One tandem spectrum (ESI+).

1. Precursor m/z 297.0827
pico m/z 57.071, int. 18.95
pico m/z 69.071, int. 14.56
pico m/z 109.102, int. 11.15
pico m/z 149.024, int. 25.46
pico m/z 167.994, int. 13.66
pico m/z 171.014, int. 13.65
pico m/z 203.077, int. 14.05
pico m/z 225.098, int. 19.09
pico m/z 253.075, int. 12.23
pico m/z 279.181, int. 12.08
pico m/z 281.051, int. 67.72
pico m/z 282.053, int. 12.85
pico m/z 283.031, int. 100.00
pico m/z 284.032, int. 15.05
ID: Fragments with one fitting formula: 69.071 C5H9+, 57.071 C4H9+. RT = 1934 s

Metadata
Source given for the study: environmental samples
Method: amino acid targeted analysis
Material: fracking fluid
Project: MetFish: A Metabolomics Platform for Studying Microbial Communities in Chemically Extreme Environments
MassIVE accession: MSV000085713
